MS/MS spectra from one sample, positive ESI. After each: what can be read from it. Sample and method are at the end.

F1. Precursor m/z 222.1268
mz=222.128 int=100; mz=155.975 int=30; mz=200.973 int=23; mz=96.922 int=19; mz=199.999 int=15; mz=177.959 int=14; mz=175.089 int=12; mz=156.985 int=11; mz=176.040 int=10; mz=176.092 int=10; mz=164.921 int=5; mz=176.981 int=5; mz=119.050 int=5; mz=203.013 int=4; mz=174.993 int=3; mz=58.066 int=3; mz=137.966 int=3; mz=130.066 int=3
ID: Small ions: 130.066 C9H8N+, 58.066 C3H8N+. Retention time: 0.5 min.

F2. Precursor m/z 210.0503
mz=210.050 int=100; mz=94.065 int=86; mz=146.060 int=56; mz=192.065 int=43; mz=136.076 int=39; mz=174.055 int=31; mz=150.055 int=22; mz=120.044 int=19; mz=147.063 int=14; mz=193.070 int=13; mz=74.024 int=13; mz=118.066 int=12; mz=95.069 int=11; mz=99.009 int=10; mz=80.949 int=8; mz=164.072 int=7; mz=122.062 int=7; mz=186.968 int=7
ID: Small ions: 99.009 C4H3O3+, 74.024 C2H4NO2+. Retention time: 0.5 min.

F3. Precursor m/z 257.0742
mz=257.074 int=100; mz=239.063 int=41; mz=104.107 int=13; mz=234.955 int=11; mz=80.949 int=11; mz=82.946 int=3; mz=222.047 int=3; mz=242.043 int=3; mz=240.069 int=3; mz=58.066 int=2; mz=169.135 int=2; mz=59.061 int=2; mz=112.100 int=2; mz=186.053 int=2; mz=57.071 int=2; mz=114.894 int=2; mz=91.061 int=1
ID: Mass differences fit H2O to 239.063. Small ions: 59.061 C2H7N2+, 58.066 C3H8N+. Candidate ion formulas, none certain: C8H14N2NaO6+ (score 0.47, explains 50%). Retention time: 0.5 min.

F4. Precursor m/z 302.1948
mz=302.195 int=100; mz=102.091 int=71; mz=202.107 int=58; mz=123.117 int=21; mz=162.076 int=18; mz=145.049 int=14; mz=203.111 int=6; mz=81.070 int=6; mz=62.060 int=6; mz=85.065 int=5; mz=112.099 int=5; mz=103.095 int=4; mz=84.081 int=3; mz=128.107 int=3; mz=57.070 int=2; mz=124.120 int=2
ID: Tentatively CC1(C)CC(O)CC(C)(C)N1CCOC(=O)CCC(=O)O (C15H27NO5, [M+H]+). Estimated probability 0.58. Retention time: 0.5 min.
Peaks: 62.060 C2H8NO+ | 81.070 C6H9+ | 84.081 C5H10N+ | 85.065 C5H9O+ | 102.091 C5H12NO+ | 123.117 C9H15+ | 145.049 C6H9O4+ | 162.076 C6H12NO4+ | 202.107 C9H16NO4+ | 302.195 precursor
Ranked candidates for C15H27NO5 [M+H]+: CC1(C)CC(O)CC(C)(C)N1CCOC(=O)CCC(=O)O 58% | CC1(C)CC(OC(=O)CCC(=O)O)CC(C)(C)N1CCO 5% | not listed 37%

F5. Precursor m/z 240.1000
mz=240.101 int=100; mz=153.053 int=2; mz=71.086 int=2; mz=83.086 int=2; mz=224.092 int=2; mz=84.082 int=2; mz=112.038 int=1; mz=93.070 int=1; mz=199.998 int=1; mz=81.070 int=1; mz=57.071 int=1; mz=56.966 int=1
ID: Best ion formula, uncertain: C8H19NO5P+. Another ion of the same compound would help confirm this. Estimated probability 0.59. Retention time: 0.5 min.
Peaks: 57.071 C4H9+ | 71.086 C5H11+ | 81.070 C6H9+ | 83.086 C6H11+ | 84.082 C5H10N+ | 93.070 C7H9+ | 240.101 precursor

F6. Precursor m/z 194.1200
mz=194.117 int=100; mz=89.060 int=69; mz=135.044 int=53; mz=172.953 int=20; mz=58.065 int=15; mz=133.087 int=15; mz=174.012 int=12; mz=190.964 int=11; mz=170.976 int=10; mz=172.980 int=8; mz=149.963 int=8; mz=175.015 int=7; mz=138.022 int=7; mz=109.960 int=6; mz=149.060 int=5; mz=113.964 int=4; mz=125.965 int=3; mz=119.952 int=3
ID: Likely formula C11H15NO2 ([M+H]+, ion C11H16NO2+). Estimated probability 0.84. Retention time: 0.5 min.
Peaks: 58.065 C3H8N+ | 135.044 C8H7O2+ (C3H9N lost) | 149.060 C9H9O2+ (C2H7N lost) | 194.117 precursor

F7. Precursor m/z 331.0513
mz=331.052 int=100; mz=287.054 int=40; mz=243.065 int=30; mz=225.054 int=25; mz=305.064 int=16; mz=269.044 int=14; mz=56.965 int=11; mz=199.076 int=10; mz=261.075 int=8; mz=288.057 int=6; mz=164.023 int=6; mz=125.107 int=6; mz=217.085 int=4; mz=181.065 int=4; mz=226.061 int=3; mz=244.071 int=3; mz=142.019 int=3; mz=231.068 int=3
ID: Reads as calcium adduct ion (CaC15H15O6+). Estimated probability 0.77. Retention time: 0.5 min.

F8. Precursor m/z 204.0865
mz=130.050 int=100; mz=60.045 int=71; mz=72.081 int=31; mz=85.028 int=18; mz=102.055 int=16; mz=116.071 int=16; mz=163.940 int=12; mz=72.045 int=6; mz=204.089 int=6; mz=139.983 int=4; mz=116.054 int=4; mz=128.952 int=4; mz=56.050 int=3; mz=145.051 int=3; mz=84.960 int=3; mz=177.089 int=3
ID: Likely formula C8H13NO5 ([M+H]+, ion C8H14NO5+). Estimated probability 0.79. Retention time: 0.6 min.
Peaks: 60.045 C2H6NO+ | 72.045 C3H6NO+ | 72.081 C4H10N+ | 85.028 C4H5O2+ | 102.055 C4H8NO2+ | 116.071 C5H10NO2+ (C3H4O3 lost) | 130.050 C5H8NO3+ (C3H6O2 lost) | 204.089 precursor

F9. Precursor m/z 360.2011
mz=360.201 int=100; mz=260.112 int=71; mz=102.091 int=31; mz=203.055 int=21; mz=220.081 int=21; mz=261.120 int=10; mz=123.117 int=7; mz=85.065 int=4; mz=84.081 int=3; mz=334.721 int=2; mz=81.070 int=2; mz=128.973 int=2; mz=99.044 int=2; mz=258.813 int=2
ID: Best ion formula, uncertain: C17H30NO7+. A better scan would help confirm this. Estimated probability 0.69. Retention time: 0.6 min.
Peaks: 84.081 C5H10N+ | 85.065 C5H9O+ | 102.091 C5H12NO+ | 123.117 C9H15+ | 203.055 C8H11O6+ | 220.081 C8H14NO6+ | 260.112 C11H18NO6+ | 360.201 precursor

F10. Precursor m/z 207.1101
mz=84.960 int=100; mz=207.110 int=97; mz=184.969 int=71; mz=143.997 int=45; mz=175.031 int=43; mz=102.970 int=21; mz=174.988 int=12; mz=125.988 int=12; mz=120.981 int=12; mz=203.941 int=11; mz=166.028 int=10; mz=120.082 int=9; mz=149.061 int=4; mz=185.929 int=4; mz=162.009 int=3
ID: Best ion formula, uncertain: C9H16N2NaO2+. Another ion of the same compound would help confirm this. Some main peaks are unassigned, so the spectrum may be mixed. Retention time: 0.6 min.

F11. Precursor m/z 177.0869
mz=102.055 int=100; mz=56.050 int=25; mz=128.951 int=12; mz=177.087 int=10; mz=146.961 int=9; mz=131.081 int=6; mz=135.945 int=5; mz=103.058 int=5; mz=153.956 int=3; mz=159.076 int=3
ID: Tentatively Ethylenediaminediacetic acid, O=C(O)CNCCNCC(=O)O (C6H12N2O4, [M+H]+). Likely class: Carboxylic acids and derivatives. A better scan would help confirm this. Estimated probability 0.65. Retention time: 0.6 min.
Peaks: 56.050 C3H6N+ | 102.055 C4H8NO2+ (C2H5NO2 lost) | 131.081 C5H11N2O2+ (CH2O2 lost) | 177.087 precursor
Ranked candidates for C6H12N2O4 [M+H]+: Ethylenediaminediacetic acid, O=C(O)CNCCNCC(=O)O 65% | 2-amino-4-(2-aminoacetyl)oxybutanoic acid, NCC(=O)OCCC(N)C(=O)O 4% | not listed 31%

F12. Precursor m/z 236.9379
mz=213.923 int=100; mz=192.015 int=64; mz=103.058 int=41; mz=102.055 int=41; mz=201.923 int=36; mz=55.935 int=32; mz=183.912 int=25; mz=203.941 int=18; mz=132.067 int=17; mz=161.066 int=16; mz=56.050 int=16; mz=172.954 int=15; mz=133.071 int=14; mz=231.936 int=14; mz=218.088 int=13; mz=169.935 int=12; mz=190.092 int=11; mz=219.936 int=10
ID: Likely inorganic or metal-containing ion. A better scan would help confirm this. Estimated probability 0.77. Retention time: 0.7 min.

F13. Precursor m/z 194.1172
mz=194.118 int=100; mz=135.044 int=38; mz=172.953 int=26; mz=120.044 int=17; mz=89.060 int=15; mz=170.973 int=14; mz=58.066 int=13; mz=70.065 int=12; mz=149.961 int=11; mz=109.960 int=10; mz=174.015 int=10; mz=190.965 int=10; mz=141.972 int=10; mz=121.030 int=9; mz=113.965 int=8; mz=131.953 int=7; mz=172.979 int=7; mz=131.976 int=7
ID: Best ion formula, uncertain: C11H16NO2+. Retention time: 0.7 min.

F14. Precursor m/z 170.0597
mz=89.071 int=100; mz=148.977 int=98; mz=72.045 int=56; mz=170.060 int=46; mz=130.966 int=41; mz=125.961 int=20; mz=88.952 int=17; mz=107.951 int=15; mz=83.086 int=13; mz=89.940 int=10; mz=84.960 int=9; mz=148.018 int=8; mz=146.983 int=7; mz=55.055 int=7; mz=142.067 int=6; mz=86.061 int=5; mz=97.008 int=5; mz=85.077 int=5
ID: Best ion formula, uncertain: C11H8NO+. Another ion of the same compound would help confirm this. Some main peaks are unassigned, so the spectrum may be mixed. Retention time: 0.7 min.

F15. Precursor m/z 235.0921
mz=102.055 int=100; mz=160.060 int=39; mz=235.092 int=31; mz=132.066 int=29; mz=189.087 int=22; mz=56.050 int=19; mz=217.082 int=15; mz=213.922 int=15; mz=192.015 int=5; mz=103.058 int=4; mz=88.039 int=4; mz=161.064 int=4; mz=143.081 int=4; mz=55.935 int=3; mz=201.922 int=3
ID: [M+H]+ of C8H14N2O6, probably Ethylenediaminetriacetic acid, O=C(O)CNCCN(CC(=O)O)CC(=O)O. Likely class: Carboxylic acids and derivatives. Estimated probability 0.70. Retention time: 0.7 min.
Peaks: 56.050 C3H6N+ | 102.055 C4H8NO2+ | 132.066 C5H10NO3+ | 160.060 C6H10NO4+ (C2H5NO2 lost) | 189.087 C7H13N2O4+ (CH2O2 lost) | 217.082 C8H13N2O5+ (H2O lost) | 235.092 precursor
Ranked candidates for C8H14N2O6 [M+H]+: Ethylenediaminetriacetic acid, O=C(O)CNCCN(CC(=O)O)CC(=O)O 70% | not listed 30%

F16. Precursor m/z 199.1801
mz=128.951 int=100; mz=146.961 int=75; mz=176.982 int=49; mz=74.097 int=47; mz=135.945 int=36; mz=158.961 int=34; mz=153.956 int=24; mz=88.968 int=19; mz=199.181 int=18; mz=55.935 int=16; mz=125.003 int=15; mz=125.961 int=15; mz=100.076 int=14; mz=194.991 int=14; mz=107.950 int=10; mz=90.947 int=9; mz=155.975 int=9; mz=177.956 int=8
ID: Likely formula C11H22N2O ([M+H]+, ion C11H23N2O+). Some main peaks are unassigned, so the spectrum may be mixed. Retention time: 0.7 min.

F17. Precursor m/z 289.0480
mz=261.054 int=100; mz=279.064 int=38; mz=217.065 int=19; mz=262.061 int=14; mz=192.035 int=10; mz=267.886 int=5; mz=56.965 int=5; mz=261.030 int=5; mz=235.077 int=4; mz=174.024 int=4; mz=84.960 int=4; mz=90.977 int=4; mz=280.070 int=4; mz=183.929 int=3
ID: Best ion formula, uncertain: C18H9O4+. Estimated probability 0.58. Retention time: 0.7 min.
Peaks: 217.065 C16H9O+ (C2O3 lost) | 261.054 C17H9O3+ (CO lost)

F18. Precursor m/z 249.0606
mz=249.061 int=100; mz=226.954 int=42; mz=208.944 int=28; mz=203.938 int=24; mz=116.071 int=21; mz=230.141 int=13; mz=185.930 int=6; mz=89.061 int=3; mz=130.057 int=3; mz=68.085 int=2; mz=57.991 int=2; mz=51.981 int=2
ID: Small ions: 89.061 C4H9O2+. Retention time: 0.7 min.

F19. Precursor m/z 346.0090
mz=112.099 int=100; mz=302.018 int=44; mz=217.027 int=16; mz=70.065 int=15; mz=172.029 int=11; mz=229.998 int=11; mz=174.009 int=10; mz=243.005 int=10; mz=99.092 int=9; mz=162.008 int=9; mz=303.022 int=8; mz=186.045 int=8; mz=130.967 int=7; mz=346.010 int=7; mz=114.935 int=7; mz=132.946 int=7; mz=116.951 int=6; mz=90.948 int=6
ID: Mass differences fit CO2 to 302.018. Small ions: 99.092 C5H11N2+, 70.065 C4H8N+. Retention time: 0.7 min.

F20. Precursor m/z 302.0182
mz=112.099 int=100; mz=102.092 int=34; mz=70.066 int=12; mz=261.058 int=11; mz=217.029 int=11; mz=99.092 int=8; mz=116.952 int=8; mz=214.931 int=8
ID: Small ions: 99.092 C5H11N2+, 70.066 C4H8N+. Candidate ion formulas, none certain: C11H13ClN3OS2+ (score 0.45, explains 64%). Retention time: 0.7 min.

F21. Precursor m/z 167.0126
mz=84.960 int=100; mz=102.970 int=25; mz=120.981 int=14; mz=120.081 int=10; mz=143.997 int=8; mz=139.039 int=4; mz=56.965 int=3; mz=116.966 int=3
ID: Likely inorganic or metal-containing ion. Estimated probability 0.80. Retention time: 0.8 min.

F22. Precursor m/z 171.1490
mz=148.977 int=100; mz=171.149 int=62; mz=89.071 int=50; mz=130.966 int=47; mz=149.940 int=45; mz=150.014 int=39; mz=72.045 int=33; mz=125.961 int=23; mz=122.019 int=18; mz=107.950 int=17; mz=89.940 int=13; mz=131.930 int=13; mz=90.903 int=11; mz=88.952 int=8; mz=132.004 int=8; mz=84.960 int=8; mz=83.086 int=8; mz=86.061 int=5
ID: Best ion formula, uncertain: C9H19N2O+. A better scan would help confirm this. Some main peaks are unassigned, so the spectrum may be mixed. Retention time: 0.8 min.

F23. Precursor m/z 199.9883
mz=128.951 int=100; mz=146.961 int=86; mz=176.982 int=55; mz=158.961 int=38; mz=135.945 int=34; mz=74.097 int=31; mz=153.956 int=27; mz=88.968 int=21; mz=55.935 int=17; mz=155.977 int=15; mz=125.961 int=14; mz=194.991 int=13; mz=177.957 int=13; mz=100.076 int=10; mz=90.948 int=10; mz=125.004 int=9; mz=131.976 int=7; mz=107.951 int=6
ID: Likely inorganic or metal-containing ion. Estimated probability 0.80. Retention time: 0.8 min.

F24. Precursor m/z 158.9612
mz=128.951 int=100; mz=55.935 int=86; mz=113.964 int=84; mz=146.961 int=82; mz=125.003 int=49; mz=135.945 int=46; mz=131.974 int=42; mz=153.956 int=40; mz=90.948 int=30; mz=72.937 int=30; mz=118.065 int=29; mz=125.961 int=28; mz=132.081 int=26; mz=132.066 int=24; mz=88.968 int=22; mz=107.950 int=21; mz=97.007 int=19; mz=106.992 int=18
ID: Likely inorganic or metal-containing ion. Estimated probability 0.80. Retention time: 0.8 min.

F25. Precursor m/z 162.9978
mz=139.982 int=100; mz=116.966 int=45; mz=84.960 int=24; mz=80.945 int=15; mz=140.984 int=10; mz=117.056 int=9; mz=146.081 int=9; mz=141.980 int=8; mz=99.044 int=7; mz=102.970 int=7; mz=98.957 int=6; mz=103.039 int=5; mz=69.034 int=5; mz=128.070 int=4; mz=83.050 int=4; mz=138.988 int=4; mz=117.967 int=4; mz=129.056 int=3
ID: Likely inorganic or metal-containing ion. A better scan would help confirm this. Estimated probability 0.78. Retention time: 0.8 min.

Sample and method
Sample origin: Homo sapiens
MS platform: Q Exactive
Preparation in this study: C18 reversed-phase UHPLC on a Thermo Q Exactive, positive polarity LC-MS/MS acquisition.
Method: C18 RP-UHPLC, positive mode, Q Exactive
Material: blood plasma
Project: ONR HumanStudy
